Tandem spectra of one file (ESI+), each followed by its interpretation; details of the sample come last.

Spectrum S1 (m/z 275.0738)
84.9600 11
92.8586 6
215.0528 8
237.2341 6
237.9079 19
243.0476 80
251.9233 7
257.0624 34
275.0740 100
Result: Mass differences fit H2O to 257.0624, CH4O to 243.0476, C2H4O2 to 215.0528. Candidate ion formulas, none certain: C9H16NaO8+ 0.69; C15H15O3S+ 0.30. Top candidate: [M+Na]+ of C9H16O8. Under C9H16NaO8+: fragments: 257.0624 C9H14NaO7+, 243.0476 C8H12NaO7+, 215.0528 C7H12NaO6+. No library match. It comes off at 23 s.

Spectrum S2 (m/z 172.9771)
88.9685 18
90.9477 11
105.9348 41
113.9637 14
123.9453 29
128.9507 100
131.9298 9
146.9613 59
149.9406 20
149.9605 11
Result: Likely inorganic or metal-containing ion. It comes off at 26 s.

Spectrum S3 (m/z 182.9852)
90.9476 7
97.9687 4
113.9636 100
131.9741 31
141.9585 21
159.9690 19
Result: Likely inorganic or metal-containing ion. It comes off at 46 s.

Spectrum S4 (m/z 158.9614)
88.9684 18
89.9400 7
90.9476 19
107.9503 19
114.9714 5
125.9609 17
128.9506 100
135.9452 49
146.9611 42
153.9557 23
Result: Likely inorganic or metal-containing ion. It comes off at 46 s.

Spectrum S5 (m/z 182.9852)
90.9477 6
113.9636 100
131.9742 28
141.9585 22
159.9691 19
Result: Likely inorganic or metal-containing ion. It comes off at 71 s.

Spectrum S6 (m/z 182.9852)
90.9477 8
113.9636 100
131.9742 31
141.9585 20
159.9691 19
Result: Likely inorganic or metal-containing ion. It comes off at 110 s.

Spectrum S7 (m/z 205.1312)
105.5184 5
113.9638 10
161.2734 4
178.1198 69 C9H17NNaO+ loss of HCN
185.4558 4
203.3141 5
205.1311 100 precursor
Result: The ion is C10H18N2NaO+. This scan alone may not settle the call. It comes off at 179 s.

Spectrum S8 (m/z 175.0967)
83.0493 19 C5H7O+ loss of C3H8O3
97.0648 12 C6H9O+ loss of C2H6O3
111.0441 100 C6H7O2+ loss of C2H8O2
115.0754 91 C6H11O2+ from *CCCCC(=O)OC
129.0545 32 C6H9O3+ loss of C2H6O
143.0702 31 C7H11O3+ loss of CH4O
161.0809 20 C7H13O4+ loss of CH2
Result: [M+H]+ of C8H14O4, probably Dimethyl adipate, COC(=O)CCCCC(=O)OC. Class: Fatty Acyls. It comes off at 184 s.
Chance of each structure for C8H14O4 [M+H]+: Dimethyl adipate, COC(=O)CCCCC(=O)OC (75%) | not listed (25%)

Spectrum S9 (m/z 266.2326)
97.1012 6 C7H13+
99.0804 4 C6H11O+
115.1117 100 C7H15O+ from *C(C)COCCCC
117.0911 34 C6H13O2+ from *CC(C)OCC(C)O
173.1534 87 C10H21O2+ from *C(C)COC(C)COCCCC
249.2061 51 C13H29O4+ loss of NH3
258.1662 4
Result: [M+NH4]+ of C13H28O4, probably Tri(propylene glycol) butyl ether, CCCCOCC(C)OCC(C)OCC(C)O. It comes off at 229 s.
Chance of each structure for C13H28O4 [M+NH4]+: Tri(propylene glycol) butyl ether, CCCCOCC(C)OCC(C)OCC(C)O (71%) | 3-[3-(3-butoxypropoxy)propoxy]propan-1-ol, CCCCOCCCOCCCOCCCO (8%) | not listed (21%)

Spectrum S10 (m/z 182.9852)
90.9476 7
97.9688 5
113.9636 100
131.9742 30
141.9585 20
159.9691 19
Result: Likely inorganic or metal-containing ion. It comes off at 267 s.

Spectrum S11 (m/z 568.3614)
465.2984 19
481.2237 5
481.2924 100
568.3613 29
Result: A weak lead: LDGTS 22:6, C32H51NO6, [M+Na]+. Another ion of the same compound would help confirm this. It comes off at 295 s.

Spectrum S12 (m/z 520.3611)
417.2974 20 C24H42NaO4+
433.2923 100 C24H42NaO5+ loss of C4H9NO
520.3604 43 precursor
Result: Tentative composition C28H51NNaO6+. This scan alone may not settle the call. It comes off at 296 s.

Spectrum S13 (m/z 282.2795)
83.0857 62 C6H11+
95.0856 39 C7H11+
97.1012 68 C7H13+
100.0759 31 C5H10NO+
111.1168 35 C8H15+
135.1170 40 C10H15+
149.1322 31 C11H17+
247.2425 43 C18H31+ loss of H2O + NH3
265.2527 45 C18H33O+ loss of NH3
282.2789 100 precursor
Result: A weak lead: FA 18:1 amide, C18H35NO, [M+H]+. It comes off at 407 s.

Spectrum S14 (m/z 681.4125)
109.1011 3 C8H13+
449.2824 4
467.2903 3 C31H40NaO2+
509.2994 2
527.3127 12
589.3516 3
603.3811 10
621.3901 6 C40H54NaO4+ loss of C2H4O2
663.4021 4 C42H56NaO5+ loss of H2O
681.4127 100 precursor
Result: Tentatively Fucoxanthin, CC(=O)OC1CC(C)(C)C(=C=CC(C)=CC=CC(C)=CC=CC=C(C)C=CC=C(C)C(=O)CC23OC2(C)CC(O)CC3(C)C)C(C)(O)C1 (C42H58O6, [M+Na]+). It comes off at 419 s.
Chance of each structure for C42H58O6 [M+Na]+: Fucoxanthin, CC(=O)OC1CC(C)(C)C(=C=CC(C)=CC=CC(C)=CC=CC=C(C)C=CC=C(C)C(=O)CC23OC2(C)CC(O)CC3(C)C)C(C)(O)C1 (67%) | not listed (33%)

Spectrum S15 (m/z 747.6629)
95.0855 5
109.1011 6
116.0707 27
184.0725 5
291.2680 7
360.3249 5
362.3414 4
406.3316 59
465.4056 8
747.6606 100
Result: By mass alone: 116.0707 C5H10NO2+, 109.1011 C8H13+, 95.0855 C7H11+. Candidate ion formulas, none certain: C46H87N2O5+ 0.28. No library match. It comes off at 453 s.

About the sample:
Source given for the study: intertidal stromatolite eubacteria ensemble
MS platform: Q Exactive
Preparation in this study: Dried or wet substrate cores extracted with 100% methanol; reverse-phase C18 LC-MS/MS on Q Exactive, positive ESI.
Sample metadata: setting: Inflow of pool; method: C18 reverse phase, positive ESI, Q Exactive; time: day 1; core depth: middle; extract: methanol (100%); material: stromatolite substrate core
Title: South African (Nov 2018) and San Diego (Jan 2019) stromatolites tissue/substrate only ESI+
